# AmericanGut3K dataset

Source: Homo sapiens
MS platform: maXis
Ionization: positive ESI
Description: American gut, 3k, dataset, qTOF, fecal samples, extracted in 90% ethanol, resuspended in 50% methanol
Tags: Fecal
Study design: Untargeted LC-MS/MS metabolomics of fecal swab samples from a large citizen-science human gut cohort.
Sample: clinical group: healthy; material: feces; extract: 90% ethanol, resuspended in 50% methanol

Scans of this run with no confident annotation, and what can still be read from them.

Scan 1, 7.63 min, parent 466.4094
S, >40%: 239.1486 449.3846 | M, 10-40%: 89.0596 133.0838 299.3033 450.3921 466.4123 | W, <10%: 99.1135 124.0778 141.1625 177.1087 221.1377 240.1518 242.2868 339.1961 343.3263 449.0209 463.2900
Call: Tentative composition C25H56NO6+. This ion alone may not settle the call. (p = 0.81)

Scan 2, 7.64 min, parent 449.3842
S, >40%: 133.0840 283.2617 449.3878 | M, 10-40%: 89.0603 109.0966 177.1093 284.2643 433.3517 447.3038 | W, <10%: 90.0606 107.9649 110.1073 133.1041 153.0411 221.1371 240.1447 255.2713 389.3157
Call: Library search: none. Formula: undetermined. By mass alone: 89.0603 C4H9O2+. Often a marker: 89.0603 (polyethylene glycol unit); isomers are possible.

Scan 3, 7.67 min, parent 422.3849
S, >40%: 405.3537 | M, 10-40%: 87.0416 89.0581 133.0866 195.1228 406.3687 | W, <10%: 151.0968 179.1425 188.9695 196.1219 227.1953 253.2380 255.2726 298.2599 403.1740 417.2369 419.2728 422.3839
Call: The ion is C23H52NO5+. A better scan would help confirm this.

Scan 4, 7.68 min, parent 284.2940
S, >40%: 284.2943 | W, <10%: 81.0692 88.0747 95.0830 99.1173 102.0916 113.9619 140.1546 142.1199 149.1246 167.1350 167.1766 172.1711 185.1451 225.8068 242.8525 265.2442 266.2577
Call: Tentative composition C18H38NO+.

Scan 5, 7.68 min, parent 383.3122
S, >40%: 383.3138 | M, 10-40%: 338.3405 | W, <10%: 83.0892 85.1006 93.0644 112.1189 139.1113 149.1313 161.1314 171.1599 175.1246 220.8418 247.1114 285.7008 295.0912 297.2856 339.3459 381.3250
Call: The ion is C21H44NaO4+. This ion alone may not settle the call.

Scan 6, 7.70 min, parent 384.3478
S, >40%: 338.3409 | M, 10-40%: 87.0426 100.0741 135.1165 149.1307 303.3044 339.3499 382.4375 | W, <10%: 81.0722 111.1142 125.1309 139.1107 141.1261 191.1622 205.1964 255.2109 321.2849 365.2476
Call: The ion is C23H46NO3+. A better scan would help confirm this. (p = 0.91)

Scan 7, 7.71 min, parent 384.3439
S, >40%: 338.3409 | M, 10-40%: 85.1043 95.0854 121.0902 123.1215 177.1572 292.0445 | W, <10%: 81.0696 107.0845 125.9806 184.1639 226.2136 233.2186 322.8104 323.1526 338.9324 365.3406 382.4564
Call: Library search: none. Formula: undetermined. By mass alone: 107.0845 C8H11+, 95.0854 C7H11+, 81.0696 C6H9+.

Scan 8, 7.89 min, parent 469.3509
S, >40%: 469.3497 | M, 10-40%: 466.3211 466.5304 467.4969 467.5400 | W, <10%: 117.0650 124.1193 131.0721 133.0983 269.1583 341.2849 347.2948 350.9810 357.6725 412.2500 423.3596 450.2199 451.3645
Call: Tentative composition C27H49O6+. A better scan would help confirm this.

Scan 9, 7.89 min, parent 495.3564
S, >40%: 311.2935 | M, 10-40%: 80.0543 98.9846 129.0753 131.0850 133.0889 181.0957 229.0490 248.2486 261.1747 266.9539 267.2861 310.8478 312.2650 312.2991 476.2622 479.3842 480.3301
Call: Tentative composition C24H52N2O6P+. A better scan would help confirm this. (p = 0.80)

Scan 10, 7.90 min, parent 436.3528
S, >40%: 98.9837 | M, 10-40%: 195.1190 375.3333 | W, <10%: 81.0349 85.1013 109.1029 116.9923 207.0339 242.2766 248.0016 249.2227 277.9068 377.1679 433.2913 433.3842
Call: Tentative composition C23H51NO4P+. A better scan would help confirm this. (p = 0.79)

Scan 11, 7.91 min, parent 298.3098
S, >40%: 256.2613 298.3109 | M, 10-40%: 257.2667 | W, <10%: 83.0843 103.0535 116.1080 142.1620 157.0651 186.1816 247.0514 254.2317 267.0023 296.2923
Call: Tentatively N-ethylheptadecanamide, CCCCCCCCCCCCCCCCC(=O)NCC or a related isomer (C19H39NO, [M+H]+). Likely class: Fatty Acyls. A better scan would help confirm this. (p = 0.50)

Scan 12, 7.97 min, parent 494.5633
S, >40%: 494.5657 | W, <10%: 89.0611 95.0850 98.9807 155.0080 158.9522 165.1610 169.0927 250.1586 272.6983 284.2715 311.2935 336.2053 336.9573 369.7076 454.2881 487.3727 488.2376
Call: Tentative composition C34H72N+. A better scan would help confirm this.

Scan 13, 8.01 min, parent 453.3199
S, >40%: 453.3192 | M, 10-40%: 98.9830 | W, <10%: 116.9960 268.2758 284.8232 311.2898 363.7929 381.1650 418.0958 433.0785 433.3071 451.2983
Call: Tentative composition C24H46NaO6+. This ion alone may not settle the call.

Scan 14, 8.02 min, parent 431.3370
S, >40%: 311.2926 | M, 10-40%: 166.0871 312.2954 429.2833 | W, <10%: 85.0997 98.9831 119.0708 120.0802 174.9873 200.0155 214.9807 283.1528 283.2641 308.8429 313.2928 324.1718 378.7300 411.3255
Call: Tentative composition C24H47O6+. (p = 0.81)

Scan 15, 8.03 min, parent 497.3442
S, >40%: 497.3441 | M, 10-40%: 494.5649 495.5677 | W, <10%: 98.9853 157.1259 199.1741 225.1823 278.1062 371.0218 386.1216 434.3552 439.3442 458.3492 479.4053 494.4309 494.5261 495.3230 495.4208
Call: Tentative composition C28H49O7+. A better scan would help confirm this.

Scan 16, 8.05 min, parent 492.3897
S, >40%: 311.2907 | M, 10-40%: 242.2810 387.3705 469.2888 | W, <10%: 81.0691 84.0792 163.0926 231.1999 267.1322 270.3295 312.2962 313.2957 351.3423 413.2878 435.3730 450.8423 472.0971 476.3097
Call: Tentative composition C26H54NO7+. This ion alone may not settle the call.

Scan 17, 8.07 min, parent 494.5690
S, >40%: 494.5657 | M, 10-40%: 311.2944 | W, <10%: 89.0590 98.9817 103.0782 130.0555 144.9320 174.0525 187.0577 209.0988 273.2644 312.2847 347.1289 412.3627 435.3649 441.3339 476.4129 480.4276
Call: Tentative composition C34H72N+. A better scan would help confirm this.

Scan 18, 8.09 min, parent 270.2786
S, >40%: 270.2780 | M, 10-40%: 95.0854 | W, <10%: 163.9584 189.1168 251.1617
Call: The ion is C17H36NO+. A better scan would help confirm this.

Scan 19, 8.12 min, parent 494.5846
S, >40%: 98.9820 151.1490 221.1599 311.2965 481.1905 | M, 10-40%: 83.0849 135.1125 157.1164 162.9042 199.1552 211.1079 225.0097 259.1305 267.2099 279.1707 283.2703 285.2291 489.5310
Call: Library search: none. Formula: undetermined. By mass alone: 135.1125 C5H15N2O2+, 83.0849 C6H11+.

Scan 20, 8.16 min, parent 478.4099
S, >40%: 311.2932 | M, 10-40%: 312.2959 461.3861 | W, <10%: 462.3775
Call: The ion is C26H56NO6+. Some main peaks are unassigned, so the spectrum may be mixed.

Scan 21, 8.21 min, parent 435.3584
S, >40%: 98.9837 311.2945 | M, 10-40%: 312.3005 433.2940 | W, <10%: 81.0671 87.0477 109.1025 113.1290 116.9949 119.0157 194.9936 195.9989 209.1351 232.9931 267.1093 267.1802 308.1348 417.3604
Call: Tentatively Tris(2-ethylhexyl)phosphate, CCCCC(CC)COP(=O)(OCC(CC)CCCC)OCC(CC)CCCC (C24H51O4P, [M+H]+). Likely class: Organic phosphoric acids and derivatives. A better scan would help confirm this. (p = 0.62).
Chance of each structure for C24H51O4P [M+H]+: Tris(2-ethylhexyl)phosphate, CCCCC(CC)COP(=O)(OCC(CC)CCCC)OCC(CC)CCCC (0.62) | dodecyl dihexyl phosphate, CCCCCCCCCCCCOP(=O)(OCCCCCC)OCCCCCC (0.07) | trioctyl phosphate, CCCCCCCCOP(=O)(OCCCCCCCC)OCCCCCCCC (0.05) | didodecyl hydrogen phosphate, CCCCCCCCCCCCOP(=O)(O)OCCCCCCCCCCCC (0.03) | none of these (0.23)

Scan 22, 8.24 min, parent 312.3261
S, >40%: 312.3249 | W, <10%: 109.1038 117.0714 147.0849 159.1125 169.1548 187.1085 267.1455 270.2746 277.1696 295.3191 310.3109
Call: Tentative composition C20H42NO+.

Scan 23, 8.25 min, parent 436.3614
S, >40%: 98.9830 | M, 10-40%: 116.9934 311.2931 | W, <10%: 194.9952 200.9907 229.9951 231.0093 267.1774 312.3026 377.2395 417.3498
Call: Tentatively Tris(2-ethylhexyl)phosphate, CCCCC(CC)COP(=O)(OCC(CC)CCCC)OCC(CC)CCCC (C24H51O4P, [M+H]+). Likely class: Organic phosphoric acids and derivatives. The selected precursor is its M+1 isotope peak. (p = 0.56)

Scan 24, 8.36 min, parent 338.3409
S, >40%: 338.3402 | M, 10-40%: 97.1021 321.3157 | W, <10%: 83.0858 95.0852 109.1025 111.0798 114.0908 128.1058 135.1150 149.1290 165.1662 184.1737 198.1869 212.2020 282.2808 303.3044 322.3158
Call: The ion is C22H44NO+. A better scan would help confirm this.

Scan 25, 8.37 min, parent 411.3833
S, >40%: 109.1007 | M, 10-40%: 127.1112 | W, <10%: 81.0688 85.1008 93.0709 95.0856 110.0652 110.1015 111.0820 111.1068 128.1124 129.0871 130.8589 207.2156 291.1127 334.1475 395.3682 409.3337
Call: Likely formula C26H50O3 ([M+H]+, ion C26H51O3+). A better scan would help confirm this. (p = 0.76).
Chance of each structure for C26H50O3 [M+H]+: 4-(oxolan-2-yl)butan-2-yl octadecanoate, CCCCCCCCCCCCCCCCCC(=O)OC(C)CCC1CCCO1 (0.16) | none of these (0.84)
